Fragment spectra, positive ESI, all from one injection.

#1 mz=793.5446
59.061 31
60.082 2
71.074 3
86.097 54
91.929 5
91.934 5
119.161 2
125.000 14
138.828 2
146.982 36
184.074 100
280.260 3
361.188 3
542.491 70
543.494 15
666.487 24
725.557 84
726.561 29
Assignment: Low-mass fragments fit 86.097 C5H12N+, 59.061 C2H7N2+. No confident formula. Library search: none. RT = 12.3 min

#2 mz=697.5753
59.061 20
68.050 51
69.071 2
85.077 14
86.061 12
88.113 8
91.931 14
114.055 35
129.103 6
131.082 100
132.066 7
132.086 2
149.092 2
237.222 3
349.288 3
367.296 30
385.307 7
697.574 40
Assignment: Low-mass fragments fit 132.066 C5H10NO3+, 131.082 C5H11N2O2+, 114.055 C5H8NO2+, 88.113 C5H14N+, 86.061 C4H8NO+, 85.077 C4H9N2+, 68.050 C4H6N+, 59.061 C2H7N2+. Ranked ion formulas (unconfirmed): C40H77N2O7+ (score 0.24, explains 90%). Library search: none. RT = 12.4 min

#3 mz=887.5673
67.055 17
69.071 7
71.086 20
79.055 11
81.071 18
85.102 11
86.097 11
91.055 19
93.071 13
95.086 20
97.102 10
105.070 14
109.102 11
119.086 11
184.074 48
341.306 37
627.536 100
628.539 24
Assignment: Low-mass fragments fit 119.086 C9H11+, 109.102 C8H13+, 105.070 C8H9+, 97.102 C7H13+, 95.086 C7H11+, 93.071 C7H9+, 91.055 C7H7+, 86.097 C5H12N+, 85.102 C6H13+, 81.071 C6H9+, 79.055 C6H7+, 71.086 C5H11+, 69.071 C5H9+, 67.055 C5H7+. Possible markers: 91.055 (benzyl or tropylium). No confident formula. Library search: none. RT = 12.2 min

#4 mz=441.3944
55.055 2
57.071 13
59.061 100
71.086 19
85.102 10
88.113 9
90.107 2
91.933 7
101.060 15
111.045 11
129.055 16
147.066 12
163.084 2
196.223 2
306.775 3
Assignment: Ion C27H53O4+, likely [M+H]+ of C27H52O4; structure open. Much of the strong signal is not assigned to this ion. RT = 12.3 min

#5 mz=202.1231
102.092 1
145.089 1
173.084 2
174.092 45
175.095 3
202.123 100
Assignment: Tentatively 6-ethoxy-2,4-dimethylquinoline, CCOc1ccc2nc(C)cc(C)c2c1 (C13H15NO, [M+H]+). Class: Quinolines and derivatives. (p = 0.67). RT = 12.2 min.
Annotated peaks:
  174.092 C11H12NO+
  202.123 precursor
Chance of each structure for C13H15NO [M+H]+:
  6-ethoxy-2,4-dimethylquinoline, CCOc1ccc2nc(C)cc(C)c2c1 0.67
  other 0.33

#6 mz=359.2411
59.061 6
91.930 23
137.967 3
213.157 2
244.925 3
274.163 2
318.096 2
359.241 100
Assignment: The ion is C17H36NaO6+. Another ion of the same compound would help confirm this. RT = 12.2 min

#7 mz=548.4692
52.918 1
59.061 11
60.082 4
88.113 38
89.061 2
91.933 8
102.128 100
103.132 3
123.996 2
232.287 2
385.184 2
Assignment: Low-mass fragments fit 102.128 C6H16N+, 88.113 C5H14N+, 59.061 C2H7N2+. No confident formula. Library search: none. RT = 12.2 min

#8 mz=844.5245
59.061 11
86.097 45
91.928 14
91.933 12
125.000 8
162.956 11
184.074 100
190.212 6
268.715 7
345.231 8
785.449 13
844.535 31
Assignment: Low-mass fragments fit 86.097 C5H12N+, 59.061 C2H7N2+. No confident formula. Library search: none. RT = 12.1 min

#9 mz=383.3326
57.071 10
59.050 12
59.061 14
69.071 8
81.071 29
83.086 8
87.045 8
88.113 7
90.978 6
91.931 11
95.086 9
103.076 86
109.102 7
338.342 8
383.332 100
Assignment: Tentative composition C27H43O+. This spectrum alone may not be enough to confirm it. RT = 12.1 min

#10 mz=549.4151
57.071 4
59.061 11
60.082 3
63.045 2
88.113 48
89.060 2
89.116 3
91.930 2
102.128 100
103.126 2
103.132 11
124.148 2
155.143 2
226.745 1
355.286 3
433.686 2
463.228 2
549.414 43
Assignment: The ion is C31H58NaO6+. A better scan would help confirm this. Much of the strong signal is not assigned to this ion. RT = 12.4 min

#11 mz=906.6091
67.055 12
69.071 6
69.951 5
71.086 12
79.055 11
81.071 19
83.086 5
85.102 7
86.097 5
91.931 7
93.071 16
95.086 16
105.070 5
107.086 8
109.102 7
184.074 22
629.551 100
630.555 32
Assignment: Tentative composition C47H89NO13P+. (p = 0.58). RT = 12.5 min.
Annotated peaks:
  67.055 C5H7+
  69.071 C5H9+
  71.086 C5H11+
  79.055 C6H7+
  81.071 C6H9+
  83.086 C6H11+
  85.102 C6H13+
  93.071 C7H9+
  95.086 C7H11+
  105.070 C8H9+
  107.086 C8H11+
  109.102 C8H13+
  184.074 C5H15NO4P+
  629.551 C41H73O4+

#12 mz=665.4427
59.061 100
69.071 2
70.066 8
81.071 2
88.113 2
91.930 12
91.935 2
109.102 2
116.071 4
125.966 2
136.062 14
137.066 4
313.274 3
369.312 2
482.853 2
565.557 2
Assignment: Low-mass fragments fit 70.066 C4H8N+, 59.061 C2H7N2+. No confident formula. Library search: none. RT = 12.4 min

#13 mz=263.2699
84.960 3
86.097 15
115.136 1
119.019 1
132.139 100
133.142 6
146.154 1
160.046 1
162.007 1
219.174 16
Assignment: Tentative composition C14H35N2O2+. (p = 0.78). RT = 12.1 min.
Annotated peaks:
  86.097 C5H12N+
  132.139 C7H18NO+

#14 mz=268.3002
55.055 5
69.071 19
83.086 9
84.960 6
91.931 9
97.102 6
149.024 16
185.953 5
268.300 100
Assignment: The ion is C18H38N+. A better scan would help confirm this. (p = 0.98). RT = 12.1 min.
Annotated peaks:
  55.055 C4H7+
  69.071 C5H9+
  83.086 C6H11+
  97.102 C7H13+
  268.300 precursor

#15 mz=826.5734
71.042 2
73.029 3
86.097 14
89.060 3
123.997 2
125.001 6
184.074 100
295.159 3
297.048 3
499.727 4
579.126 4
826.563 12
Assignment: Tentative composition C49H81NO7P+. Another ion of the same compound would help confirm this. (p = 0.64). RT = 11.9 min.
Annotated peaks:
  86.097 C5H12N+
  125.001 C2H6O4P+
  184.074 C5H15NO4P+

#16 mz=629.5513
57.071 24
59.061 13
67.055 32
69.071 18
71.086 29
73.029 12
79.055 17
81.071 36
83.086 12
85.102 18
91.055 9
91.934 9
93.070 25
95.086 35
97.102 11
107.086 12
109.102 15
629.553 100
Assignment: Tentative composition C41H73O4+. (p = 0.74). RT = 12.5 min.
Annotated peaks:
  57.071 C4H9+
  67.055 C5H7+
  69.071 C5H9+
  71.086 C5H11+
  73.029 C3H5O2+
  79.055 C6H7+
  81.071 C6H9+
  83.086 C6H11+
  85.102 C6H13+
  91.055 C7H7+
  93.070 C7H9+
  95.086 C7H11+
  97.102 C7H13+
  107.086 C8H11+
  109.102 C8H13+
  629.553 precursor

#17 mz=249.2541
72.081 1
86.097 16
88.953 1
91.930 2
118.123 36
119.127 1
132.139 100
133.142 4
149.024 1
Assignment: Low-mass fragments fit 132.139 C7H18NO+, 118.123 C6H16NO+. No confident formula. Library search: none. RT = 12.2 min

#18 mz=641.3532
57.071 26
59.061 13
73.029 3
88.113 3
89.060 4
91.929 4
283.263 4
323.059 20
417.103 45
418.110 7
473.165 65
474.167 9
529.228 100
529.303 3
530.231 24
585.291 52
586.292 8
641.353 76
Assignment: Mass differences fit C4H8 to 585.291. Low-mass fragments fit 59.061 C2H7N2+, 57.071 C4H9+. No confident formula. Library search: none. RT = 12.5 min

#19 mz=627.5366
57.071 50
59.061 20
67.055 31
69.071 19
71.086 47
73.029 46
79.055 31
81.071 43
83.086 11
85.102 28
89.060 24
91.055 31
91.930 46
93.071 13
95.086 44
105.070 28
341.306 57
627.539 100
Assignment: Ranked ion formulas (unconfirmed): C41H71O4+ (score 0.56, explains 89%). If right, neutral C41H70O4, [M+H]+. Under C41H71O4+: main product ions: 341.306 C21H41O3+, 105.070 C8H9+, 95.086 C7H11+, 93.071 C7H9+, 91.055 C7H7+, 85.102 C6H13+, 83.086 C6H11+, 81.071 C6H9+, 79.055 C6H7+, 73.029 C3H5O2+, 71.086 C5H11+, 69.071 C5H9+, 67.055 C5H7+, 57.071 C4H9+. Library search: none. RT = 12.2 min

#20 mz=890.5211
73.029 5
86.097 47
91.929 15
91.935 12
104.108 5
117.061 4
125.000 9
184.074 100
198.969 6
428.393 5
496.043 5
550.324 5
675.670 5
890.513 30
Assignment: Low-mass fragments fit 86.097 C5H12N+, 73.029 C3H5O2+. No confident formula. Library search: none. RT = 12.2 min

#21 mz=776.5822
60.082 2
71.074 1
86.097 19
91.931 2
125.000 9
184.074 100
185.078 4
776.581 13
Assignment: Ion C42H83NO9P+, likely [M+H]+ of C42H82NO9P; structure open. Class: Glycerophospholipids. (p = 0.85). RT = 12.3 min.
Annotated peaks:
  86.097 C5H12N+
  125.000 C2H6O4P+
  184.074 C5H15NO4P+
  776.581 precursor

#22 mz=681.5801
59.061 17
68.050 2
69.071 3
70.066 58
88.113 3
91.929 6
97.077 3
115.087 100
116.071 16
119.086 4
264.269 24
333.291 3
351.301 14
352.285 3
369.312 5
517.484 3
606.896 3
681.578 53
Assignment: Ion C40H77N2O6+, likely [M+H]+ of C40H76N2O6; structure open. (p = 0.71). RT = 12.4 min.
Annotated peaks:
  59.061 C2H7N2+
  70.066 C4H8N+
  115.087 C5H11N2O+
  116.071 C5H10NO2+
  119.086 C9H11+
  264.269 C18H34N+
  351.301 C21H39N2O2+
  369.312 C21H41N2O3+
  681.578 precursor
Chance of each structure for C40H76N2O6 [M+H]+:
  CCCCCCCCCCCCCC(CC(=O)NC(CCCN)C(=O)O)OC(=O)CC(O)CCCCCCCC1CC1CCCCCC 0.30
  CCCCCCCCCCCCCC(CC(=O)NC(CCCN)C(=O)O)OC(=O)C(O)CCCCCCCCC1CC1CCCCCC 0.19
  other 0.51

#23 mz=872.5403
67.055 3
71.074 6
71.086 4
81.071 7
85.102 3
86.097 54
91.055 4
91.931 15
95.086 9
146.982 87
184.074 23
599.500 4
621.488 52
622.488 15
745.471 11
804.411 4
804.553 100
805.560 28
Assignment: Low-mass fragments fit 95.086 C7H11+, 86.097 C5H12N+, 81.071 C6H9+. No confident formula. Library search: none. RT = 12.3 min

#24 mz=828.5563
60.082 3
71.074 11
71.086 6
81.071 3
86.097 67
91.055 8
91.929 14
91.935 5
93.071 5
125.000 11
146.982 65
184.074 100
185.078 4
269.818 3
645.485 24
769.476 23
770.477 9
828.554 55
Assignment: Tentative composition C46H80NNaO8P+. Class: Glycerophospholipids. A better scan would help confirm this. (p = 0.77). RT = 12.1 min.
Annotated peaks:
  71.086 C5H11+
  86.097 C5H12N+
  91.055 C7H7+
  93.071 C7H9+
  146.982 C2H5NaO4P+
  828.554 precursor

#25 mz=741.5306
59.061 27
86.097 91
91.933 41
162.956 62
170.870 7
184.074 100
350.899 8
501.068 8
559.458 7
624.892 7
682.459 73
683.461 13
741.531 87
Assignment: Mass differences fit C3H9N to 682.459. Low-mass fragments fit 86.097 C5H12N+, 59.061 C2H7N2+. No confident formula. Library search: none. RT = 12.3 min

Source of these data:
Organism or sample type: Homo sapiens
Instrument: Q-Exactive
Preparation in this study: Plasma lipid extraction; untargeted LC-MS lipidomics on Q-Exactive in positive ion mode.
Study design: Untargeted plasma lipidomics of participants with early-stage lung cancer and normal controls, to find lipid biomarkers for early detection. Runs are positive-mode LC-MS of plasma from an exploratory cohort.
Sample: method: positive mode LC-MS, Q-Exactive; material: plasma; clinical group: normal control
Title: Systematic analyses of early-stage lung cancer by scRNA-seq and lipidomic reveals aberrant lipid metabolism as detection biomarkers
